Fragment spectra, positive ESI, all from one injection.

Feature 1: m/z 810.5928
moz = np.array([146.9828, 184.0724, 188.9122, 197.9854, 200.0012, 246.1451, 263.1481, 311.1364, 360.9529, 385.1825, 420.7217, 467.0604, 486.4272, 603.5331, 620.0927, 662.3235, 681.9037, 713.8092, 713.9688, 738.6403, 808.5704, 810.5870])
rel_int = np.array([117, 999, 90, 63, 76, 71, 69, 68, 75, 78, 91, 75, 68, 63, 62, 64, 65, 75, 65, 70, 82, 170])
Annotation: Likely the lipid PC 38:4 (C46H84NO8P, [M+H]+). This scan alone may not settle the call. Estimated probability 0.72. Observed at 710 s.
Peak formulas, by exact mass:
603.5331: C39H71O4+
486.4272: C32H56NO2+
184.0724: C5H15NO4P+
146.9828: C4H4O4P+

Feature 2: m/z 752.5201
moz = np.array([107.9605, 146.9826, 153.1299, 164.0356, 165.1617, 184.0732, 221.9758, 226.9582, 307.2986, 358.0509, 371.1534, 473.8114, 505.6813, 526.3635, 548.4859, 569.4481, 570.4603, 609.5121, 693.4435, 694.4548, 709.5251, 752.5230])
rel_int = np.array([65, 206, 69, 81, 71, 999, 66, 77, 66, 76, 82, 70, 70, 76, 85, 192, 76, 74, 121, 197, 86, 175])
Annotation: C42H75NO8P+; most likely C42H74NO8P as [M+H]+. No structure assigned. Class: Glycerophospholipids. Estimated probability 0.83. Observed at 780 s.
Peak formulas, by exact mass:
752.5230: C42H75NO8P+ (precursor)
694.4548: C39H67O8P+•
693.4435: C39H66O8P+ (loss of C3H9N)
570.4603: C33H65NO4P+ (loss of C9H10O4)
526.3635: C29H53NO5P+
307.2986: C21H39O+
184.0732: C5H15NO4P+
146.9826: C4H4O4P+

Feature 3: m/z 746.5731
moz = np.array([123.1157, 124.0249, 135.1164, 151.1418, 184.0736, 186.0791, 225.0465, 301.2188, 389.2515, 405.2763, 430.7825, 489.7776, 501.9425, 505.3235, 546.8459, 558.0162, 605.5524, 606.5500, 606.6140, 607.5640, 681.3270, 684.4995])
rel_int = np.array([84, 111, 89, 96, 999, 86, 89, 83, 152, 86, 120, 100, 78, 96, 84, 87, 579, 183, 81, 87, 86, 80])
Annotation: Tentative composition C41H81NO8P+. Class: Glycerophospholipids. Estimated probability 0.53. Observed at 753 s.
Peak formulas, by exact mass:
607.5640: C39H75O4+ (loss of C2H6NO4P)
606.6140: C40H80NO2+ (loss of CHO6P)
605.5524: C39H73O4+ (loss of C2H8NO4P)
505.3235: C26H50O7P+
135.1164: C10H15+
123.1157: C9H15+

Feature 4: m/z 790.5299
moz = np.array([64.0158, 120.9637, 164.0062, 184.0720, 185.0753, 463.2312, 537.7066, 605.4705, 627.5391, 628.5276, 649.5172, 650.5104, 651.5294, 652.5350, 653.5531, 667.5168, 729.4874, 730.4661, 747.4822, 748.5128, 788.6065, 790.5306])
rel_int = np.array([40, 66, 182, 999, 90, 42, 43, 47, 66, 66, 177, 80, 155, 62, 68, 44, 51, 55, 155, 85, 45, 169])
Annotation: Tentative composition C45H77NO8P+. This scan alone may not settle the call. Estimated probability 0.70. Observed at 825 s.
Peak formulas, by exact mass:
790.5306: C45H77NO8P+ (precursor)
747.4822: C42H70NO8P+•
729.4874: C43H70O7P+ (loss of C2H7NO)
653.5531: C43H73O4+ (loss of C2H4NO4P)
649.5172: C43H69O4+ (loss of C2H8NO4P)
628.5276: C40H70NO4+ (loss of C5H7O4P)
184.0720: C5H15NO4P+

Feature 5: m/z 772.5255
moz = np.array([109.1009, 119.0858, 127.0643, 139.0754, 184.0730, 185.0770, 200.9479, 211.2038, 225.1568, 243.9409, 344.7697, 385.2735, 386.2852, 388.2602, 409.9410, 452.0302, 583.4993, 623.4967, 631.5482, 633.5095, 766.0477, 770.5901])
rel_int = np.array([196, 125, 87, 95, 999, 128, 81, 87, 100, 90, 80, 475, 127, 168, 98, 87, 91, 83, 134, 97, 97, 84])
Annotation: Tentative composition C45H75NO7P+. Class: Glycerophospholipids. Estimated probability 0.74. Observed at 785 s.
Peak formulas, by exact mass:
386.2852: C28H36N+
385.2735: C25H37O3+
211.2038: C14H27O+
184.0730: C5H15NO4P+
139.0754: C8H11O2+
119.0858: C9H11+
109.1009: C8H13+

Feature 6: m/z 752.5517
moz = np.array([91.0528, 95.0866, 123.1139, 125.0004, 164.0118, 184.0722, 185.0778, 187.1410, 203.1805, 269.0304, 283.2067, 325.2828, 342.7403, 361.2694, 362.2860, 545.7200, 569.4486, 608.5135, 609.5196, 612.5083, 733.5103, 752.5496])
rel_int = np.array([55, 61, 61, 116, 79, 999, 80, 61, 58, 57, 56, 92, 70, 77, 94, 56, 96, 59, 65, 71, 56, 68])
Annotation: Tentative composition C43H79NO7P+. This scan alone may not settle the call. Estimated probability 0.59. Observed at 790 s.
Peak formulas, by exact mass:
752.5496: C43H79NO7P+ (precursor)
612.5083: C36H71NO4P+ (loss of C7H8O3)
608.5135: C37H71NO3P+ (loss of C6H8O4)
569.4486: C30H66O7P+ (loss of C13H13N)
283.2067: C20H27O+
184.0722: C5H15NO4P+
125.0004: C2H6O4P+
91.0528: C7H7+

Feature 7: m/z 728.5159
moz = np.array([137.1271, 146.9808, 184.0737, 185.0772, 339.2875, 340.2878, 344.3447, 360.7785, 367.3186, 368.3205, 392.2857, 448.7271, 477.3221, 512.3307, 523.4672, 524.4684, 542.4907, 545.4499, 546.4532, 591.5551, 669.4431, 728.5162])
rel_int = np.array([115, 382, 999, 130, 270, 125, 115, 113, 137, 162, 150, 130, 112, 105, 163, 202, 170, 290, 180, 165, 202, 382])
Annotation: A weak lead: PC 32:3, C40H74NO8P, [M+H]+. This scan alone may not settle the call. Estimated probability 0.58. Observed at 796 s.
Peak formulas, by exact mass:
728.5162: C40H75NO8P+ (precursor)
669.4431: C37H66O8P+ (loss of C3H9N)
542.4907: C36H64NO2+ (loss of C4H11O6P)
524.4684: C32H62NO4+
523.4672: C33H63O4+
512.3307: C24H51NO8P+
367.3186: C23H43O3+
339.2875: C21H39O3+

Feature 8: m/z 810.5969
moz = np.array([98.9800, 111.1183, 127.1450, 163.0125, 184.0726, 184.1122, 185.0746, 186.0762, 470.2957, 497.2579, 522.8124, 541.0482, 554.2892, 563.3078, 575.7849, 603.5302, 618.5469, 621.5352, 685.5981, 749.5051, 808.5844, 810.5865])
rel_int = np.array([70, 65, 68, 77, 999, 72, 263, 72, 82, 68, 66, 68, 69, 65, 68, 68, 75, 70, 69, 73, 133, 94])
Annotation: Likely the lipid PC 38:4 (C46H84NO8P, [M+H]+). Estimated probability 0.74. Observed at 744 s.
Peak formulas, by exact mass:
621.5352: C39H74O3P+ (loss of C7H11NO5)
603.5302: C39H71O4+
184.1122: C13H14N+
184.0726: C5H15NO4P+

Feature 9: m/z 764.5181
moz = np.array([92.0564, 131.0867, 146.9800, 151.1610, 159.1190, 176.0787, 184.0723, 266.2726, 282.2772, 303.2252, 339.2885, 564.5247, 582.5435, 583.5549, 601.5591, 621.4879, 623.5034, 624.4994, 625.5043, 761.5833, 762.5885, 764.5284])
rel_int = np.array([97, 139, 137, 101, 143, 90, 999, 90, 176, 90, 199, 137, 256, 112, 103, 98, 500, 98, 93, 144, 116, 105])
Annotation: Tentative composition C43H75NO8P+. Class: Glycerophospholipids. Estimated probability 0.74. Observed at 783 s.
Peak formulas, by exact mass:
764.5284: C43H75NO8P+ (precursor)
624.4994: C40H66NO4+ (loss of C3H9O4P)
623.5034: C41H67O4+ (loss of C2H8NO4P)
339.2885: C21H39O3+
282.2772: C18H36NO+
184.0723: C5H15NO4P+

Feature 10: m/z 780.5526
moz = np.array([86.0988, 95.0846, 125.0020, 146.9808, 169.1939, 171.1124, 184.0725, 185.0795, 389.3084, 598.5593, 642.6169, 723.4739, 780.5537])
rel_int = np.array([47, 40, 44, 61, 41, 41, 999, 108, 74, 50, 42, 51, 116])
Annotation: C44H79NO8P+; most likely C44H78NO8P as [M+H]+. No structure assigned. Class: Glycerophospholipids. Estimated probability 0.99. Observed at 777 s.
Peak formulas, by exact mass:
780.5537: C44H79NO8P+ (precursor)
185.0795: C9H13O4+
184.0725: C5H15NO4P+
169.1939: C12H25+
95.0846: C7H11+

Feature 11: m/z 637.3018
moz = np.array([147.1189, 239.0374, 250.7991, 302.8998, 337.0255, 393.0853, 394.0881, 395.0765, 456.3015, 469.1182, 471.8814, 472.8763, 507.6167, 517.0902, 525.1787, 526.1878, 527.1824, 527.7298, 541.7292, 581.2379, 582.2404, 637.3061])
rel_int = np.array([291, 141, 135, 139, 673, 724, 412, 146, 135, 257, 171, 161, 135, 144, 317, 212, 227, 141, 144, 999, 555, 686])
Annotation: Neutral losses: C4H8 to 581.2379. Candidate ion formulas, none certain: C33H49O10S+ (score 0.13, explains 62%). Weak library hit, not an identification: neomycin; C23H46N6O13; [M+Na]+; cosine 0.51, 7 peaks. Observed at 706 s.

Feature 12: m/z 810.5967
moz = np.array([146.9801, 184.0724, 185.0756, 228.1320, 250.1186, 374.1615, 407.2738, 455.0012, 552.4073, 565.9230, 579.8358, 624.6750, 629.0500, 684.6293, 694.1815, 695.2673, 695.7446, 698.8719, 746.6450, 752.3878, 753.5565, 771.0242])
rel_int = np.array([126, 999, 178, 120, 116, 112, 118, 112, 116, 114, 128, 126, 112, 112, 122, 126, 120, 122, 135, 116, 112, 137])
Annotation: Likely the lipid PC 38:4 (C46H84NO8P, [M+H]+). Much of the strong signal is not assigned to this ion. Observed at 689 s.

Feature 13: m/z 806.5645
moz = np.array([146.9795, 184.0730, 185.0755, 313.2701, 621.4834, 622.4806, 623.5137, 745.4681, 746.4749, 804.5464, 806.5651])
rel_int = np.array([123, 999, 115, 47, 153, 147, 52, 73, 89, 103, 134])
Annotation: C46H81NO8P+; most likely C46H80NO8P as [M+H]+. No structure assigned. Class: Glycerophospholipids. Estimated probability 0.83. Observed at 802 s.
Peak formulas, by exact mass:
806.5651: C46H81NO8P+ (precursor)
184.0730: C5H15NO4P+

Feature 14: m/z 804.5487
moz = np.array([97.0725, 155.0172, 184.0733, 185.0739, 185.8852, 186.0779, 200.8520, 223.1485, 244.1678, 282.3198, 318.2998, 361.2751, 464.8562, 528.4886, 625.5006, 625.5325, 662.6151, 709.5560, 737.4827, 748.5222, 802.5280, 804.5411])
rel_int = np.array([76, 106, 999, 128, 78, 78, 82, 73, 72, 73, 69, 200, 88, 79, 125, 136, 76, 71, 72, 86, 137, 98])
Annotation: Tentative composition C46H79NO8P+. Estimated probability 0.61. Observed at 777 s.
Peak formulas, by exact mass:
748.5222: C43H75NO7P+ (loss of C3H4O)
737.4827: C45H70O6P+ (loss of CH9NO2)
318.2998: C18H40NO3+
244.1678: C16H22NO+
223.1485: C17H19+
184.0733: C5H15NO4P+

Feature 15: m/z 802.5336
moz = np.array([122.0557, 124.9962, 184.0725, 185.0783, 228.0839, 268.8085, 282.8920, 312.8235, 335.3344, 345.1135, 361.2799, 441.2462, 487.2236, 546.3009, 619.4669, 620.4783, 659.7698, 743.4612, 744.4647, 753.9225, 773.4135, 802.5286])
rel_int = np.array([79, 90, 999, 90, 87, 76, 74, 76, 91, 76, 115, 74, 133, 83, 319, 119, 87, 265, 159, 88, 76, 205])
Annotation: C46H77NO8P+; most likely C46H78NO9P as [M+H-H2O]+. No structure assigned. Class: Glycerophospholipids. Estimated probability 0.74. Observed at 785 s.
Peak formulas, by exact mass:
802.5286: C46H77NO8P+ (precursor)
744.4647: C43H69O8P+•
743.4612: C43H68O8P+ (loss of C3H9N)
487.2236: C27H36O6P+
184.0725: C5H15NO4P+

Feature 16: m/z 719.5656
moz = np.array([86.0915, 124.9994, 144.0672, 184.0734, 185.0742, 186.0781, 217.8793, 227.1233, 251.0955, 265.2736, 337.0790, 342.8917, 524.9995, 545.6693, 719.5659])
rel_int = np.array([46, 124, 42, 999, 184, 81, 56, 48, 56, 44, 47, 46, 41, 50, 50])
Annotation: Tentative composition C39H80N2O7P+. Estimated probability 0.58. Observed at 748 s.
Peak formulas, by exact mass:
719.5659: C39H80N2O7P+ (precursor)
184.0734: C5H15NO4P+
124.9994: C2H6O4P+

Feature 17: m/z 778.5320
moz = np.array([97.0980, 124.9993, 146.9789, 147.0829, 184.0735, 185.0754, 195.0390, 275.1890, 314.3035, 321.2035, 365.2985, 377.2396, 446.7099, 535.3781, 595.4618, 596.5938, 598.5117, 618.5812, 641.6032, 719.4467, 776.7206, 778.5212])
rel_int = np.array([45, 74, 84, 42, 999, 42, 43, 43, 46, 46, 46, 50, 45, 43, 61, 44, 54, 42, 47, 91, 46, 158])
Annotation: C44H77NO8P+; most likely C44H76NO8P as [M+H]+. No structure assigned. Class: Glycerophospholipids. Estimated probability 0.74. Observed at 795 s.
Peak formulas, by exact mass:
321.2035: C19H29O4+
314.3035: C19H40NO2+
184.0735: C5H15NO4P+
124.9993: C2H6O4P+

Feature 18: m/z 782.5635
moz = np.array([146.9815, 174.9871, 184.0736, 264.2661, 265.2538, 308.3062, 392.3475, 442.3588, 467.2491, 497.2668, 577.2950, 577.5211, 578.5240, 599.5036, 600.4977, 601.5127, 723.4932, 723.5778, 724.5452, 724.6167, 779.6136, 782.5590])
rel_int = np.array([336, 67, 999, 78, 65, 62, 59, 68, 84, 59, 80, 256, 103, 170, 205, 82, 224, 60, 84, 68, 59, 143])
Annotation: Tentative composition C42H82NNaO8P+. Estimated probability 0.88. Observed at 732 s.
Peak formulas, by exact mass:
782.5590: C42H82NNaO8P+ (precursor)
723.4932: C39H73NaO8P+ (loss of C3H9N)
467.2491: C23H41NaO6P+
392.3475: C23H47NNaO2+
146.9815: C2H5NaO4P+

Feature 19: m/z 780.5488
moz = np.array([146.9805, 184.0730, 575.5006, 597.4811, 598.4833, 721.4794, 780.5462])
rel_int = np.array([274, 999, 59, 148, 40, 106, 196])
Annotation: Tentative composition C42H80NNaO8P+. Estimated probability 0.62. Observed at 818 s.
Peak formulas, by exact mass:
721.4794: C39H71NaO8P+ (loss of C3H9N)
146.9805: C2H5NaO4P+

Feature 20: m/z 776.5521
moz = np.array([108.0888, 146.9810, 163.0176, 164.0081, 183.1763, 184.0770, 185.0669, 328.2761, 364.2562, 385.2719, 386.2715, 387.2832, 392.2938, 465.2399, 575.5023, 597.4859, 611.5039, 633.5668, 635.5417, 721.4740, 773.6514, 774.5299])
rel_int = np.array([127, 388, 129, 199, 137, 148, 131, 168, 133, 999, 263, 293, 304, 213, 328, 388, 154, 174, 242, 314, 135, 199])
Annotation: Ion formula C45H79NO7P+; adduct and structure open. This scan alone may not settle the call. Estimated probability 0.91. Observed at 823 s.
Peak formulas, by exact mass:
635.5417: C43H71O3+ (loss of C2H8NO4P)
575.5023: C37H67O4+
465.2399: C25H38O6P+
185.0669: C8H11NO4+•

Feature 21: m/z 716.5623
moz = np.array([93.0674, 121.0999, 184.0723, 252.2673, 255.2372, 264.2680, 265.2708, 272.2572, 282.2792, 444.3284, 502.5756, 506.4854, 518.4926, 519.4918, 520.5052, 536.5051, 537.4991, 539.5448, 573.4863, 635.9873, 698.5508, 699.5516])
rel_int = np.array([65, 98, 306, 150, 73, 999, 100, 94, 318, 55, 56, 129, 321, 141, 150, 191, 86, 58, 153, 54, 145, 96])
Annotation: Neutral losses: H2O to 698.5508. Candidate ion formulas, none certain: C40H78NO9+ (score 0.50, explains 83%); C47H74NO4+ (score 0.16, explains 86%). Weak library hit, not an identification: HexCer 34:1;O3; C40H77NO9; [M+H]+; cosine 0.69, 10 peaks. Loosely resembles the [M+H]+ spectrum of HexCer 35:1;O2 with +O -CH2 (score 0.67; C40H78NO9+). Observed at 773 s.

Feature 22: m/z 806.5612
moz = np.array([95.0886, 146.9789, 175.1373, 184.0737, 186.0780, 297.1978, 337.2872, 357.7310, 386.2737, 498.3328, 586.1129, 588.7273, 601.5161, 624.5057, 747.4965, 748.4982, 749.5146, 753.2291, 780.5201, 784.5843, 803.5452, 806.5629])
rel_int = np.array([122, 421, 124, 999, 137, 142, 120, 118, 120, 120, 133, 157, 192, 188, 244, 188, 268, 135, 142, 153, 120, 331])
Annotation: Tentative composition C46H81NO8P+. This scan alone may not settle the call. Estimated probability 0.67. Observed at 831 s.
Peak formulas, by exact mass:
806.5629: C46H81NO8P+ (precursor)
749.5146: C43H74O8P+ (loss of C3H7N)
748.4982: C43H73O8P+•
747.4965: C43H72O8P+ (loss of C3H9N)
601.5161: C39H69O4+
498.3328: C27H49NO5P+

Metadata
Sample origin: Mus musculus
Mass spectrometer: maXis
Preparation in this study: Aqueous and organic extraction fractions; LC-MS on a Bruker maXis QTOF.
This injection: extract: aqueous
Dataset: Mouse dataset
Keywords: Mouse
